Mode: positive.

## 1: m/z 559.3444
strong (>30%): 86.0969 [C5H12N+] 70.0657 [C4H8N+]
medium (5-30%): 297.1554 120.0808 [C8H10N+] 315.1656 129.1024 [C6H13N2O+] 116.0709 [C5H10NO2+] 171.1128 [C8H15N2O2+] 72.0814 [C4H10N+] 84.0813 [C5H10N+] 240.1336 269.1601 [C11H25O7+] 91.8879 143.1178 [C7H15N2O+] 550.1222 475.6695 409.9937 78.0905 56.0502 [C3H6N+]
weak (<5%): 364.4224 138.1286 [C9H16N+] 152.9115
Interpretation: Ion C25H47N6O8+, likely [M+H]+ of C25H46N6O8; structure open. This scan alone may not settle the call. Retention time: 2.8 min.

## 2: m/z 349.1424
strong (>30%): 76.0221 [C2H6NS+] 162.0217 [C5H8NO3S+] 331.1317 [C14H23N2O5S+ loss of H2O] 179.0483 [C5H11N2O3S+] 135.0803 [C9H11O+] 210.0944 [C11H16NOS+] 107.0858 [C8H11+] 153.0908 [C9H13O2+] 313.1211 [C14H21N2O4S+ loss of 2 H2O] 99.0808 [C6H11O+] 203.0733 [C9H15O3S+] 228.1049 [C11H18NO2S+] 71.0861 [C5H11+] 116.0165 [C4H6NOS+]
medium (5-30%): 99.0444 [C5H7O2+] 144.0112 [C5H6NO2S+] 189.0327 [C6H9N2O3S+] 285.1264 [C13H21N2O3S+ loss of CH2O2 + H2O] 171.1015 [C9H15O3+] 130.0500 [C5H8NO3+] 117.0699 [C9H9+] 332.1351
Interpretation: Ion C14H25N2O6S+, likely [M+H]+ of C14H24N2O6S; structure open. Likely class: Carboxylic acids and derivatives. Retention time: 2.8 min.
Structure candidates for C14H24N2O6S [M+H]+, most likely first: 10% CCCCCC(=O)C(CC(=O)O)SCC(N)C(=O)NCC(=O)O (in silico); 90% something else

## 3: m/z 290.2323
strong (>30%): 122.0271 227.1638 [C13H23O3+ loss of C2H9NO] 127.1117 [C8H15O+] 109.1014 [C8H13+] 203.0734 209.1533 [C13H21O2+ loss of C2H11NO2] 171.1013 99.0807 [C6H11O+] 107.0858 [C8H11+] 135.0804 [C9H11O+]
medium (5-30%): 153.0908 [C9H13O2+] 274.1102 99.0444 [C5H7O2+] 151.1116 [C10H15O+] 228.1675 71.0861 [C5H11+] 191.1428 [C13H19O+ loss of C2H13NO3] 132.0114 210.1568 228.1047 123.0805 [C8H11O+] 76.0221
Interpretation: Ion C15H32NO4+, likely [M+NH4]+ of C15H28O4; structure open. Retention time: 2.8 min.

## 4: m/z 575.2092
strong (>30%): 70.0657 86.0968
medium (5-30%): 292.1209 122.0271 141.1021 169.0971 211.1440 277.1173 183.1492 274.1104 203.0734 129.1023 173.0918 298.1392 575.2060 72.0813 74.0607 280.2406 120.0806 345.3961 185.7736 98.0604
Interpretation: Low-mass fragments fit 173.0918 C7H13N2O3+, 169.0971 C8H13N2O2+, 141.1021 C7H13N2O+, 129.1023 C6H13N2O+, 120.0806 C8H10N+, 98.0604 C5H8NO+, 86.0968 C5H12N+, 72.0813 C4H10N+. Retention time: 2.8 min.

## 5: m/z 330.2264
strong (>30%): 151.0752 [C9H11O2+] 127.0753 [C7H11O2+] 137.0595 [C8H9O2+] 155.1064 [C9H15O2+] 99.0444 [C5H7O2+] 287.1273 267.1585 [C15H23O4+ loss of C2H9NO] 255.1008 167.1064 [C10H15O2+] 189.0908 175.1187
medium (5-30%): 209.1170 227.1060 107.0858 [C8H11+] 70.0657 231.1378 [C15H19O2+ loss of C2H13NO3] 95.0859 [C7H11+] 149.0597 [C9H9O2+] 158.0921 135.0804 [C9H11O+] 163.0753 [C10H11O2+] 249.1478
Interpretation: Tentative composition C17H32NO5+. This scan alone may not settle the call. Retention time: 2.8 min.

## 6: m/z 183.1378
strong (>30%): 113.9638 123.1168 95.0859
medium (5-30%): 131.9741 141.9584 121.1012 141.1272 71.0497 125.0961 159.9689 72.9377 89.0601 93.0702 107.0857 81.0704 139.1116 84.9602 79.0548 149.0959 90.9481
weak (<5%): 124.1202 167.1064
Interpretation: Ion C11H19O2+, likely [M+H]+ of C11H18O2; structure open. Some main peaks are unassigned, so the spectrum may be mixed. Retention time: 2.9 min.

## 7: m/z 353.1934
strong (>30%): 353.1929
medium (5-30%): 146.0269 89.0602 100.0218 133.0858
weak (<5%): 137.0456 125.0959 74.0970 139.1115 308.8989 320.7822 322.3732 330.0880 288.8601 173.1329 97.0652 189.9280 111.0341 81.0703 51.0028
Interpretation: Tentative composition C17H30NaO6+. This scan alone may not settle the call. Retention time: 2.7 min.

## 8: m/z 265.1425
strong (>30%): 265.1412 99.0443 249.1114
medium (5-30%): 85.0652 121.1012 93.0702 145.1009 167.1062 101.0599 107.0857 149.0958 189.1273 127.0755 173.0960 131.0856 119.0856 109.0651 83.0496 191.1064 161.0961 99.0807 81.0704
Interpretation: Mass differences fit C6H10O4 to 119.0856. Low-mass fragments fit 149.0958 C10H13O+, 145.1009 C11H13+, 131.0856 C10H11+, 127.0755 C7H11O2+, 121.1012 C9H13+, 119.0856 C9H11+, 109.0651 C7H9O+, 107.0857 C8H11+, 101.0599 C5H9O2+, 99.0807 C6H11O+, 99.0443 C5H7O2+, 93.0702 C7H9+, 85.0652 C5H9O+, 83.0496 C5H7O+, 81.0704 C6H9+. Retention time: 2.8 min.

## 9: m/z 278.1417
strong (>30%): 95.0859 [C7H11+] 121.1013 [C9H13+] 113.0962 [C7H13O+] 139.1116 [C9H15O+] 93.0702 [C7H9+] 137.0456
medium (5-30%): 157.1222 [C9H17O2+] 122.0270 [C3H8NO2S+] 85.1016 [C6H13+] 69.0705 [C5H9+] 125.0961 [C8H13O+] 99.0445 [C5H7O2+] 97.0651 [C6H9O+] 81.0704 [C6H9+] 79.0547 [C6H7+] 197.1171 [C11H17O3+ loss of CH7NOS] 59.0499 [C3H7O+] 148.0426 [C5H10NO2S+] 219.0571 243.1223 126.0995 67.0549 [C5H7+]
Interpretation: Ion C12H24NO4S+, likely [M+H]+ of C12H23NO4S; structure open. Retention time: 2.7 min.
Structure candidates for C12H23NO4S [M+H]+, most likely first: 8% S-(4-hydroxynonanal-3-yl)-cysteine, CCCCCC(O)C(CC=O)SCC(N)C(=O)O; 3% CCCCCCC(O)CC(=O)NC(CS)C(=O)O (in silico); 89% something else

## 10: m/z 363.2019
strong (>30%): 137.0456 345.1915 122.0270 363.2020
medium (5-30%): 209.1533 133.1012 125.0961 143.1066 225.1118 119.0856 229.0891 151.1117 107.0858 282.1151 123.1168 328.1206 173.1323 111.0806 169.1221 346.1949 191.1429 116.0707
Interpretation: Mass differences fit H2O to 345.1915. Low-mass fragments fit 169.1221 C10H17O2+, 151.1117 C10H15O+, 143.1066 C8H15O2+, 137.0456 C5H5N4O+, 133.1012 C10H13+, 125.0961 C8H13O+, 123.1168 C9H15+, 119.0856 C9H11+, 116.0707 C5H10NO2+, 111.0806 C7H11O+, 107.0858 C8H11+. Retention time: 2.7 min.

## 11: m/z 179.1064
strong (>30%): 111.9685 97.0287 [C5H5O2+ loss of C6H10] 133.1011 [C10H13+ loss of CH2O2] 135.0803 [C9H11O+ loss of C2H4O] 89.0602 121.1014 [C9H13+ loss of C2H2O2] 107.0706
medium (5-30%): 139.9632 76.0221 121.0649 [C8H9O+ loss of C3H6O] 93.0702 [C7H9+ loss of C4H6O2] 105.0701 [C8H9+ loss of C3H6O2] 163.1327 129.9790 163.0750 [C10H11O2+ loss of CH4] 137.0960 [C9H13O+ loss of C2H2O] 179.1066 [C11H15O2+ precursor] 99.0444 [C5H7O2+ loss of C6H8] 119.0858 [C9H11+ loss of C2H4O2] 57.0707 [C4H9+] 81.0704 [C6H9+ loss of C5H6O2] 157.9735
Interpretation: Ion formula C11H15O2+; adduct and structure open. Retention time: 2.8 min.

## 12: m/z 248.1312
strong (>30%): 203.0737 [C9H15O3S+ loss of C2H7N] 124.0871 109.1014 [C8H13+] 159.0837 [C8H15OS+ loss of C3H7NO2] 122.0271 [C3H8NO2S+]
medium (5-30%): 99.0807 [C6H11O+] 127.1116 [C8H15O+] 184.1328 [C10H18NO2+ loss of CH4OS] 204.0774 107.0857 [C8H11+] 71.0861 [C5H11+] 167.1065 [C10H15O2+ loss of CH7NOS] 67.0548 [C5H7+] 148.0424 [C5H10NO2S+] 226.0450 95.0859 [C7H11+] 118.9715 135.0803 [C9H11O+] 55.0550 [C4H7+] 231.1032 197.0125 125.0903
Interpretation: Tentative composition C11H22NO3S+. The call may need more than this one scan. Retention time: 2.9 min.
Structure candidates for C11H21NO3S [M+H]+, most likely first: 11% CCCCCC(=O)CCSCC(N)C(=O)O (in silico); 89% something else

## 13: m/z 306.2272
strong (>30%): 146.0269 59.0498 [C3H7O+] 207.1377 [C13H19O2+ loss of C2H13NO3] 99.0444 [C5H7O2+] 167.0679 100.0218 243.1588 [C13H23O4+ loss of C2H9NO] 125.0960 [C8H13O+] 289.1405 149.0961 [C10H13O+]
medium (5-30%): 107.0856 [C8H11+] 109.0649 [C7H9O+] 81.0704 [C6H9+] 167.1067 [C10H15O2+] 71.0497 [C4H7O+] 123.0807 [C8H11O+] 130.0500 [C5H8NO3+] 135.0803 [C9H11O+] 85.0290 [C4H5O2+] 85.0652 [C5H9O+] 289.1801 225.1484 [C13H21O3+ loss of C2H11NO2]
Interpretation: Tentative composition C15H32NO5+. This scan alone may not settle the call. Retention time: 2.7 min.

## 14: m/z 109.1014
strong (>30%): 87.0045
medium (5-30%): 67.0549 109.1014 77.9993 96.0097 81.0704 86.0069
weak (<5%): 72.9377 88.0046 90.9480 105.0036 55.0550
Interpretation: Ion formula C8H13+; adduct and structure open. This scan alone may not settle the call. Some main peaks are unassigned, so the spectrum may be mixed. Retention time: 2.8 min.

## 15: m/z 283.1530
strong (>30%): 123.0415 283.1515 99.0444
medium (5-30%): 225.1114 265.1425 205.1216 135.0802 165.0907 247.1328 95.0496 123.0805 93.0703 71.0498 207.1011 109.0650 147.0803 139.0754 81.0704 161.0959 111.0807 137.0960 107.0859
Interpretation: Mass differences fit H2O to 265.1425, 2 H2O to 247.1328, C6H10O4 to 137.0960. Low-mass fragments fit 161.0959 C11H13O+, 147.0803 C10H11O+, 139.0754 C8H11O2+, 137.0960 C9H13O+, 135.0802 C9H11O+, 123.0805 C8H11O+, 111.0807 C7H11O+, 109.0650 C7H9O+, 107.0859 C8H11+, 99.0444 C5H7O2+, 95.0496 C6H7O+, 93.0703 C7H9+, 81.0704 C6H9+. Retention time: 2.7 min.

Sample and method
Source: Homo sapiens
Mass spectrometer: Q Exactive
Study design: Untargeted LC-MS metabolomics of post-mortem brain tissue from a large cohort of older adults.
Material: brain tissue
Project: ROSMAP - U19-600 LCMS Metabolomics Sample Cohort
Tags: brain
MassIVE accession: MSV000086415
